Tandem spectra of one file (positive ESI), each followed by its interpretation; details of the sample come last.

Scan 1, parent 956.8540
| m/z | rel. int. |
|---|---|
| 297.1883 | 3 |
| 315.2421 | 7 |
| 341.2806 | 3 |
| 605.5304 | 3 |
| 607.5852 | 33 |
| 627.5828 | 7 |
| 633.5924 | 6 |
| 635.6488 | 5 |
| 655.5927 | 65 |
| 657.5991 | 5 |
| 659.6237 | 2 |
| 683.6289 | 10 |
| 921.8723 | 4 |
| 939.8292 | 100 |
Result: The ion is C61H114NO6+. Likely class: Glycerolipids. A better scan would help confirm this. Elutes at 4319 s.
Fragment ions: 939.8292 C61H111O6+; 683.6289 C46H83O3+

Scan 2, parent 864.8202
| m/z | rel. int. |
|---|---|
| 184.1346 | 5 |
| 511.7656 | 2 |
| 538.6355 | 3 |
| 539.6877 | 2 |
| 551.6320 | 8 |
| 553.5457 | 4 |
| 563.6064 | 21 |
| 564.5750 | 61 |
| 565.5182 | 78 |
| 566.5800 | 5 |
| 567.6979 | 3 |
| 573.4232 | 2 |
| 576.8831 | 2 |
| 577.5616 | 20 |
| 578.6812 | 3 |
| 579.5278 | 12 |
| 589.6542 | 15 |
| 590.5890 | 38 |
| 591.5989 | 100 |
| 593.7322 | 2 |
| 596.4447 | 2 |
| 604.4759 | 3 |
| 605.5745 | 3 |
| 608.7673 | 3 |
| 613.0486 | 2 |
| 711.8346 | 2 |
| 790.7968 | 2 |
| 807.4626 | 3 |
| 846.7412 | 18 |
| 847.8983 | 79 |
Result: Best ion formula, uncertain: C55H108NO5+. What was isolated is the M+2 isotope of that ion. Elutes at 4316 s.

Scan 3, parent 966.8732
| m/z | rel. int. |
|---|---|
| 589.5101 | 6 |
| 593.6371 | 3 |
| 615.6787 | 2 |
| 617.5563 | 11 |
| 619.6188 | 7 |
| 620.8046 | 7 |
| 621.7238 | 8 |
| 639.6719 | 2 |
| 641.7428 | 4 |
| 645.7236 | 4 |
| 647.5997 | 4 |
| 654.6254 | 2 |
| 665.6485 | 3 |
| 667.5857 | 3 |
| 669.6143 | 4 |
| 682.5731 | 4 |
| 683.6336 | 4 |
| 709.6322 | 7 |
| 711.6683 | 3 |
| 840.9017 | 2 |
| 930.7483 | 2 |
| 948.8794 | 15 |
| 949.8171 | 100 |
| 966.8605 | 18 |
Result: Best ion formula, uncertain: C63H116NO5+. A better scan would help confirm this. Much of the strong signal is not assigned to this ion. Elutes at 4337 s.

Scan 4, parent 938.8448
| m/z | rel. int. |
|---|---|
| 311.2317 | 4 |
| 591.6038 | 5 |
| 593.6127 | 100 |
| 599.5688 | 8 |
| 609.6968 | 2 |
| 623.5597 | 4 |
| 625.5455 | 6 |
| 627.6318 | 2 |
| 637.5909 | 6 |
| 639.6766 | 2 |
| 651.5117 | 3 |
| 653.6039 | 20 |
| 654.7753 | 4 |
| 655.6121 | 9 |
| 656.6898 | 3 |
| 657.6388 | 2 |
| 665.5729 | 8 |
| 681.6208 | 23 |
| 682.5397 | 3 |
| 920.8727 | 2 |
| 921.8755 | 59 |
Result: Best ion formula, uncertain: C61H112NO5+. A better scan would help confirm this. Elutes at 4336 s.

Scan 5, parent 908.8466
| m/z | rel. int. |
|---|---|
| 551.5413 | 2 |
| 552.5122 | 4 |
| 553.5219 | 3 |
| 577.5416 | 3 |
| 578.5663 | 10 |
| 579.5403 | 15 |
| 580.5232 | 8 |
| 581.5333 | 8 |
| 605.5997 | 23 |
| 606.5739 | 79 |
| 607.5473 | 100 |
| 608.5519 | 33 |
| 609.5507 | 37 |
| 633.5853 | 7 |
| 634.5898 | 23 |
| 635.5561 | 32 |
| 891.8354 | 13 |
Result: Best ion formula, uncertain: C57H112NO6+. What was isolated is the M+2 isotope of that ion. Elutes at 4327 s.

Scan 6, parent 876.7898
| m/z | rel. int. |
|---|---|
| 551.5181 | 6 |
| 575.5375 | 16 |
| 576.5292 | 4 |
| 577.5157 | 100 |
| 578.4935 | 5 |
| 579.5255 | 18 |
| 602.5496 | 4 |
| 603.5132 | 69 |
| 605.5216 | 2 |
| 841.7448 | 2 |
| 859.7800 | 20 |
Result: Best ion formula, uncertain: C55H106NO6+. Elutes at 4310 s.
Fragment ions: 577.5157 C37H69O4+; 575.5375 C38H71O3+

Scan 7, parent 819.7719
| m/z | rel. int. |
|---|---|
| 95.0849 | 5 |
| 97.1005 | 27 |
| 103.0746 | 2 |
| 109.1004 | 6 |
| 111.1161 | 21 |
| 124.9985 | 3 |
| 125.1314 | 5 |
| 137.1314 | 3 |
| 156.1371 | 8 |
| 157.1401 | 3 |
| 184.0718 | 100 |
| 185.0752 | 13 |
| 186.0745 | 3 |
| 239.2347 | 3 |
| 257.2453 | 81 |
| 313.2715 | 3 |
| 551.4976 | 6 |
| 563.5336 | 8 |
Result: By mass alone: 156.1371 C9H18NO+, 125.1314 C9H17+, 111.1161 C8H15+, 109.1004 C8H13+, 97.1005 C7H13+. Elutes at 4317 s.

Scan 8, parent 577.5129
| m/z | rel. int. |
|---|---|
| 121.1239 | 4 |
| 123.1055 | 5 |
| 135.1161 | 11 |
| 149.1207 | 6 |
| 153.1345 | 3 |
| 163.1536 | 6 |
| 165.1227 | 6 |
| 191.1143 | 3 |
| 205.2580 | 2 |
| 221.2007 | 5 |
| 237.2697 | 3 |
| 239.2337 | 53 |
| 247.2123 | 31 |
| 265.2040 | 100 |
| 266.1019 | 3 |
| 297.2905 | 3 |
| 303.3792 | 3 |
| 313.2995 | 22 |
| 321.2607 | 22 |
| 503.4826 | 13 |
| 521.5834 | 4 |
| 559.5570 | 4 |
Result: The ion is C37H69O4+. A better scan would help confirm this. Much of the strong signal is not assigned to this ion. Elutes at 4319 s.

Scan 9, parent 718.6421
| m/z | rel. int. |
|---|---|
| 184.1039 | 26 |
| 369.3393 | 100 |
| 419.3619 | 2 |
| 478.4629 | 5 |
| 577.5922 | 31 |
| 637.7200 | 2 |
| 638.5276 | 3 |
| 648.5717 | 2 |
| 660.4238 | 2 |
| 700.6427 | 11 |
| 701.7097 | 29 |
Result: Best ion formula, uncertain: C49H84NO2+. A better scan would help confirm this. Elutes at 4328 s.

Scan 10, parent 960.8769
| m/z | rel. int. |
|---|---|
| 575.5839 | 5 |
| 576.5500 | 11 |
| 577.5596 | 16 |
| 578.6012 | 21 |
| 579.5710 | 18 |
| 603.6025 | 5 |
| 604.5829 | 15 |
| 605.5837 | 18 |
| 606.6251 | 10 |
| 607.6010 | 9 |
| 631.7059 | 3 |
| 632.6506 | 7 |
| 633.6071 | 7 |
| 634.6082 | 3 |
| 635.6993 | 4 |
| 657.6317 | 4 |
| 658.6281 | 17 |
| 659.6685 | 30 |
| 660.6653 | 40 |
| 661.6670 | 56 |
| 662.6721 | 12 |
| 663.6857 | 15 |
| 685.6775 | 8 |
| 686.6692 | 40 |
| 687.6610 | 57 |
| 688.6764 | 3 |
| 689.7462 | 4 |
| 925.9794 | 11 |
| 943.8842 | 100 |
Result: Best ion formula, uncertain: C61H116NO6+. What was isolated is the M+2 isotope of that ion. Elutes at 4329 s.

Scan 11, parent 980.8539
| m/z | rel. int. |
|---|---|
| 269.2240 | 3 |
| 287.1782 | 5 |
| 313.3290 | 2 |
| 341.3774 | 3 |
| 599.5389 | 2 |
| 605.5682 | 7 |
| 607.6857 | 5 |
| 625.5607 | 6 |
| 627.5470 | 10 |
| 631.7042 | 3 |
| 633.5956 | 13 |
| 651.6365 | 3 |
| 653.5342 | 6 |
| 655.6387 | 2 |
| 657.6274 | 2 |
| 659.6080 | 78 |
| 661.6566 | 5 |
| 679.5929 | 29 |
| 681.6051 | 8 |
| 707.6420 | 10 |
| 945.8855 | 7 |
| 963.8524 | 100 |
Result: Best ion formula, uncertain: C63H114NO6+. Likely class: Glycerolipids. Elutes at 4293 s.
Fragment ions: 963.8524 C63H113NO5+•; 659.6080 C47H79O+; 633.5956 C45H77O+; 287.1782 C22H23+

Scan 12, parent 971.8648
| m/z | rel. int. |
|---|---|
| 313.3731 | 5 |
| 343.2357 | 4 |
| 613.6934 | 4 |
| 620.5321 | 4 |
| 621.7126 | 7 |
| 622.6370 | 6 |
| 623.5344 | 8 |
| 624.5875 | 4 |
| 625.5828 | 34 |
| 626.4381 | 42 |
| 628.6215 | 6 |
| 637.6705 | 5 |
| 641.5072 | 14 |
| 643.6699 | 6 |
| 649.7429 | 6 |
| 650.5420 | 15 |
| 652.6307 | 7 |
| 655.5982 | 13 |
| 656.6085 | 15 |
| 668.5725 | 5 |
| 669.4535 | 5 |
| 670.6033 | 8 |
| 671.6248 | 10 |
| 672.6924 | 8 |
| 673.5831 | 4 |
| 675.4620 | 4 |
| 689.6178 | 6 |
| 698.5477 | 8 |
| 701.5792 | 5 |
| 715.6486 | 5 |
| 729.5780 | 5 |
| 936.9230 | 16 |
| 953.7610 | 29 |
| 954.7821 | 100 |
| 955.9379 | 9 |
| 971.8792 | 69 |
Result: Best ion formula, uncertain: C61H115N2O6+. This ion alone may not settle the call. Much of the strong signal is not assigned to this ion. Elutes at 4297 s.

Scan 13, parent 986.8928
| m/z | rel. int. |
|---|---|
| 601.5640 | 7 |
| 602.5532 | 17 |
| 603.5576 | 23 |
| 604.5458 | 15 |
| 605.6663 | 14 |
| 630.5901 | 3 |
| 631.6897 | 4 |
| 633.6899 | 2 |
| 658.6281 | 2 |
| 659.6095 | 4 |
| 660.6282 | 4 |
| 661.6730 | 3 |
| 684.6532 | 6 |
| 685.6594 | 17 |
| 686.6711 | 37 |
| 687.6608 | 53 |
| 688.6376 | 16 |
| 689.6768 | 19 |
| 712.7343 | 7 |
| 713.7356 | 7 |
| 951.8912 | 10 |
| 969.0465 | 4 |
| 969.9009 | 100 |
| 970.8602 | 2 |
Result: Best ion formula, uncertain: C63H118NO6+. What was isolated is the M+2 isotope of that ion. Elutes at 4332 s.

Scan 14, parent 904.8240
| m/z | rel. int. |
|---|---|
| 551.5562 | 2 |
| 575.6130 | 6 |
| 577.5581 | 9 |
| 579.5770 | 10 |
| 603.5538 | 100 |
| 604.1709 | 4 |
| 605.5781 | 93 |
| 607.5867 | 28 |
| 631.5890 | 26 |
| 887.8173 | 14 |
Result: Best ion formula, uncertain: C57H110NO6+. Elutes at 4301 s.

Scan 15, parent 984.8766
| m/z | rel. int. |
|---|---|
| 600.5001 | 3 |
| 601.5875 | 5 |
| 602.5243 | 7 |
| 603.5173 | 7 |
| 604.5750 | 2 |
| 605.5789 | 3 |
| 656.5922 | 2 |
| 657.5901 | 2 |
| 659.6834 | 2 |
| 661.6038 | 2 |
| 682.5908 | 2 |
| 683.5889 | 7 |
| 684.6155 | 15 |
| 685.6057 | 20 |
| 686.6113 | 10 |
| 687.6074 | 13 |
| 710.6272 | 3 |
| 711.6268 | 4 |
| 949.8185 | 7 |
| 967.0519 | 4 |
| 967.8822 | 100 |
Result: Best ion formula, uncertain: C63H116NO6+. What was isolated is the M+2 isotope of that ion. Elutes at 4302 s.

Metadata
Organism or sample type: Mus musculus
Study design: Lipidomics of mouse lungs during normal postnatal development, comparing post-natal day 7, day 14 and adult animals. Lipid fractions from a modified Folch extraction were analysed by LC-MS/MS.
Strain: C57BL/6J
Material: lung
Method: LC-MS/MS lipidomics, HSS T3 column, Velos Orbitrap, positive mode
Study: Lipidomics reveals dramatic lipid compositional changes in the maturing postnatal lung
